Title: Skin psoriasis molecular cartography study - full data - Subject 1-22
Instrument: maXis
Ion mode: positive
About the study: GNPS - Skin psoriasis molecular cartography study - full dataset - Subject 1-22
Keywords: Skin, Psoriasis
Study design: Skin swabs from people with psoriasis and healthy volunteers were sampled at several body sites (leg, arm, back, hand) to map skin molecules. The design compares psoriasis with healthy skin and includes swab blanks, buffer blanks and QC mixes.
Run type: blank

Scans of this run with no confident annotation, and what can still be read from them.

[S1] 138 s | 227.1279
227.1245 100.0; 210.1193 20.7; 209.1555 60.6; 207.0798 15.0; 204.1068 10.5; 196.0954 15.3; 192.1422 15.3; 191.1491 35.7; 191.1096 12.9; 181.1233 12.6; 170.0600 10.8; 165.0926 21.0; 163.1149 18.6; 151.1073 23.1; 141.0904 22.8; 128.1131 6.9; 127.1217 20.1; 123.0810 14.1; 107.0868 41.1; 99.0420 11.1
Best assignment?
Losses from the precursor: CH2O2 to 181.1233. By mass alone: 127.1217 C7H15N2+, 123.0810 C8H11O+. Formula: undetermined. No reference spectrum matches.

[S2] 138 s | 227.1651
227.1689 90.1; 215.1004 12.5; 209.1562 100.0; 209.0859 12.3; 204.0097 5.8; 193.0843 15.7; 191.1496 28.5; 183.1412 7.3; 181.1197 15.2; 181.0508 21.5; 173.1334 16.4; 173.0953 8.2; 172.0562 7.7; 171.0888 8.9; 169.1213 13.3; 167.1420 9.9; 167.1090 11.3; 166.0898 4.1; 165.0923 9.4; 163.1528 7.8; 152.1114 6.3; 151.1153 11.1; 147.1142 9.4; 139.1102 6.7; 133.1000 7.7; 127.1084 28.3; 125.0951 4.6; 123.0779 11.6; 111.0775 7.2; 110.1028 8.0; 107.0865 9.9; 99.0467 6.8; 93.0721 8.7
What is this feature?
Losses from the precursor: 3 H2O to 173.1334. By mass alone: 107.0865 C8H11+. Formula: undetermined. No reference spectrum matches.

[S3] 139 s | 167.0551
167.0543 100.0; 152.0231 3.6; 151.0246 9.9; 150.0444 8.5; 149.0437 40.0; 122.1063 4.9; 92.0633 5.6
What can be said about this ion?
Best ion formula, uncertain: C5H11O6+. The call may need more than this one scan. Confidence 0.51.
Peaks:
- 149.0437 = C5H9O5+ (loss of H2O)
- 151.0246 = C4H7O6+ (loss of CH4)
- 167.0543 = C5H11O6+ (precursor)
Structure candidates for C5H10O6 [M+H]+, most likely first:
- 15% Xylonic acid, O=C(O)C(O)C(O)C(O)CO
- 3% Xylan,Birch, OC1OC(O)C(O)C(O)C1O
- 82% other

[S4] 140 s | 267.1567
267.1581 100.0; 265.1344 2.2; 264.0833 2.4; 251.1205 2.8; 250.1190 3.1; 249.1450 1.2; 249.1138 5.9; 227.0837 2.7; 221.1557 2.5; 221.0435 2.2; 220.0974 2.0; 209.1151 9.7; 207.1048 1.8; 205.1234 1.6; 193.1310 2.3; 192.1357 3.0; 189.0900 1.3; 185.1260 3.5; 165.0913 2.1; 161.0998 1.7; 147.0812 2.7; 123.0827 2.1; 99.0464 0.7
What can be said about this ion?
Best ion formula, uncertain: C15H23O4+. This scan alone may not settle the call.

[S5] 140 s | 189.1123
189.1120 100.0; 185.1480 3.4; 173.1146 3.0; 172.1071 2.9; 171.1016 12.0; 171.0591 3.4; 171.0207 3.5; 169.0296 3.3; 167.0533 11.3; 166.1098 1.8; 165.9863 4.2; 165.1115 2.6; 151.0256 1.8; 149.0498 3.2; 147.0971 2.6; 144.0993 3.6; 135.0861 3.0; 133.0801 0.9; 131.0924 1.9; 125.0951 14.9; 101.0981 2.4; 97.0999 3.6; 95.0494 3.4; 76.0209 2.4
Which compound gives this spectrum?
Ion C9H17O4+, likely [M+H]+ of C9H16O4; structure open.

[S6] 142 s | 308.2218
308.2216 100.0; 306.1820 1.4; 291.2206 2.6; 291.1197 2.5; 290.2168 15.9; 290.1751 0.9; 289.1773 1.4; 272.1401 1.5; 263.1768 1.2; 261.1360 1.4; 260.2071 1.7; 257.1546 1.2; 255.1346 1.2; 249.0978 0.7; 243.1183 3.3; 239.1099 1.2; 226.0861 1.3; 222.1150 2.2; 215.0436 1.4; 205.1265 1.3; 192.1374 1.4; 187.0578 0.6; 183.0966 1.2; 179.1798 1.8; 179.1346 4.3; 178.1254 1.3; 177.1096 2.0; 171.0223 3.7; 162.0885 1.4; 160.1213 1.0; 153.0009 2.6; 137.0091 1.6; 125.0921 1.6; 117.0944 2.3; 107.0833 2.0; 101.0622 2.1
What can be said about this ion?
The ion is C18H30NO3+.

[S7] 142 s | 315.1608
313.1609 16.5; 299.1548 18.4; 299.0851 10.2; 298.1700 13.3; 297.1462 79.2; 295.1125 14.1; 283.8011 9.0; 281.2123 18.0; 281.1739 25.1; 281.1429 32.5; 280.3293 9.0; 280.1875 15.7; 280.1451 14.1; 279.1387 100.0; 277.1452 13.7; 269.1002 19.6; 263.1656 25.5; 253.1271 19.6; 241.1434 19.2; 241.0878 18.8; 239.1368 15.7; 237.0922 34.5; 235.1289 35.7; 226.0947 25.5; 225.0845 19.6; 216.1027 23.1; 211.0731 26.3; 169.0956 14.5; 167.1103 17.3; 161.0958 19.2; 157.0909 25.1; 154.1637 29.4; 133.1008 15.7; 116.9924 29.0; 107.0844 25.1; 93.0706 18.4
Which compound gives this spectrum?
Losses from the precursor: H2S to 281.1739, 2 H2O to 279.1387. By mass alone: 133.1008 C10H13+, 93.0706 C7H9+. Formula: undetermined. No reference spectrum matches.

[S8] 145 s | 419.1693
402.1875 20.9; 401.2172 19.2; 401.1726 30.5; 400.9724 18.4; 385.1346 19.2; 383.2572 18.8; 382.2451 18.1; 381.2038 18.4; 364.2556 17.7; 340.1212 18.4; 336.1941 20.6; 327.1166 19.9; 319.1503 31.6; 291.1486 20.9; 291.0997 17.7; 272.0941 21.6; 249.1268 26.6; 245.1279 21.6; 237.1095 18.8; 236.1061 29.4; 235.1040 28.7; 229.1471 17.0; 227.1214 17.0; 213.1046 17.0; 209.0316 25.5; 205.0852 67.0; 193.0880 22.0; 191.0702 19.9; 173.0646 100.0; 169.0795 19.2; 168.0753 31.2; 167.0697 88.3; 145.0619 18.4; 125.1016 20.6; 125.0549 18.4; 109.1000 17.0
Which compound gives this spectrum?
Best ion formula, uncertain: C22H27O8+. This scan alone may not settle the call. Much of the strong signal is not assigned to this ion.

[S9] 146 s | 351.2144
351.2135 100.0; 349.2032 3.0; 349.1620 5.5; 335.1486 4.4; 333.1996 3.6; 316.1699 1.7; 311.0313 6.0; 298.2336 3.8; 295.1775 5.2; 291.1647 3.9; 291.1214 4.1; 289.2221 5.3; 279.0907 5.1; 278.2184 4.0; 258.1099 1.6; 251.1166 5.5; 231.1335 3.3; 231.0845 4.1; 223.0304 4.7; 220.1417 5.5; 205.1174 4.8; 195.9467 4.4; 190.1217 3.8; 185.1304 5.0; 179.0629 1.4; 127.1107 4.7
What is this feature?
Best ion formula, uncertain: C18H32NaO5+. The call may need more than this one scan.

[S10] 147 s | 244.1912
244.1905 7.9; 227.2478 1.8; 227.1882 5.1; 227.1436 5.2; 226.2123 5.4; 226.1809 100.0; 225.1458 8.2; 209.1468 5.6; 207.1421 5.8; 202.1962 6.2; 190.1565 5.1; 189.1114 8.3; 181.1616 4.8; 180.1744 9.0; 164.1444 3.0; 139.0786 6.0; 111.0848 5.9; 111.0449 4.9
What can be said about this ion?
[M+H]+ of C13H25NO3; a weak lead is N-Undecanoylglycine, CCCCCCCCCCC(=O)NCC(=O)O or something close to it. Confidence 0.52.
Peaks:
- 111.0449 = C6H7O2+
- 180.1744 = C12H22N+ (loss of CH2O2 + H2O)
- 226.1809 = C13H24NO2+ (loss of H2O)
- 244.1905 = C13H26NO3+ (precursor)
Structure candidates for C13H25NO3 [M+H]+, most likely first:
- 52% N-Undecanoylglycine, CCCCCCCCCCC(=O)NCC(=O)O
- 48% other

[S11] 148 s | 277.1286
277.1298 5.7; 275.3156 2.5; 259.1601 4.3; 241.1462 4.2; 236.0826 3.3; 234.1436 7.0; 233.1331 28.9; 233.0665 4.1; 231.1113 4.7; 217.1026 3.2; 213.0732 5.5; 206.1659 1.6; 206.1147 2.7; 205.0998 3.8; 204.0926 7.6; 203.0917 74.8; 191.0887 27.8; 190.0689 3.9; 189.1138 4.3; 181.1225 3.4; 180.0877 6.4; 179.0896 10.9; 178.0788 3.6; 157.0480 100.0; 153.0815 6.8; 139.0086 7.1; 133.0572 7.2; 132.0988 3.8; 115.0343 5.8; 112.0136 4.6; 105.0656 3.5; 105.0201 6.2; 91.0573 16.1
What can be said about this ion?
Best ion formula, uncertain: C12H21O7+. This scan alone may not settle the call.

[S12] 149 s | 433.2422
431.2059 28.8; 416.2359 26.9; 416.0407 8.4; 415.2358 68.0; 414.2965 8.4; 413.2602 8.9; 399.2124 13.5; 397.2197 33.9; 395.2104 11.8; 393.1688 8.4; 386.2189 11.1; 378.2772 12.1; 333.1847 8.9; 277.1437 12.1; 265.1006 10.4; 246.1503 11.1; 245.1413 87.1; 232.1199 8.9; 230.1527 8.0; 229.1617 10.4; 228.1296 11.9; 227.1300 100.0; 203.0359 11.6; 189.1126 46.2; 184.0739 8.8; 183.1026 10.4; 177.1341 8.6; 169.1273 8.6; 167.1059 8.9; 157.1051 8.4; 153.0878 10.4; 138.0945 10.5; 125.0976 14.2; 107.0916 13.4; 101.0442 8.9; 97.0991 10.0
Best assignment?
The ion is C21H37O9+. This scan alone may not settle the call.

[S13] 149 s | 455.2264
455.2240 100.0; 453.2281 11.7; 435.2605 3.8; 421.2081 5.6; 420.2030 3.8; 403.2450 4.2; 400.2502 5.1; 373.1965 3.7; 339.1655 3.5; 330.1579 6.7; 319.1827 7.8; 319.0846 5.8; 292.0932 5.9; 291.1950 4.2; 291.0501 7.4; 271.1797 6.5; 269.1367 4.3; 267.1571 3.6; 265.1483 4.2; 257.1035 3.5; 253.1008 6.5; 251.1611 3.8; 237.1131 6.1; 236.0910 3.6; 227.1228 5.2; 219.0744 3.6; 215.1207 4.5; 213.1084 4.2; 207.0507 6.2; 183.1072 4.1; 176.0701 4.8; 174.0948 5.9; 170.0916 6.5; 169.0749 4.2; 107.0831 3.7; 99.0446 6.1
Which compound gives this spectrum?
Best ion formula, uncertain: C21H36NaO9+. Another ion of the same compound would help confirm this.

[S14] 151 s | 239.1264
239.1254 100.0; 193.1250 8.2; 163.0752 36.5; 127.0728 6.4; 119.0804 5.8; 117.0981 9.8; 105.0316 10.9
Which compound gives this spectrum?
Best ion formula, uncertain: C13H19O4+. This scan alone may not settle the call.

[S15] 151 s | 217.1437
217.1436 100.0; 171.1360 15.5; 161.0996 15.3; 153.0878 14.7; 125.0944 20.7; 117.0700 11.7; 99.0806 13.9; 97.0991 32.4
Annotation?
Best ion formula, uncertain: C11H21O4+. This scan alone may not settle the call.

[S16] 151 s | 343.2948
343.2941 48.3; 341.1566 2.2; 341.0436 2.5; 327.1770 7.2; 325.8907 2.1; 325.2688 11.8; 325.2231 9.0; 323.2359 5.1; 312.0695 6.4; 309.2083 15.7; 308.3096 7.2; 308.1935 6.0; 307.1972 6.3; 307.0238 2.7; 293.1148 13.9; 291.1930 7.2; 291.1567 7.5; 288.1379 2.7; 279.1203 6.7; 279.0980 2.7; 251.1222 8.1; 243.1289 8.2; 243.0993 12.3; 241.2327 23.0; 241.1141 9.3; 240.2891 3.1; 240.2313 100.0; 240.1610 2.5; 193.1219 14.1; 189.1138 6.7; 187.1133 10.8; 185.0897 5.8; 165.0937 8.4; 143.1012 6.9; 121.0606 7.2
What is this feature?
Best ion formula, uncertain: C19H39N2O3+.
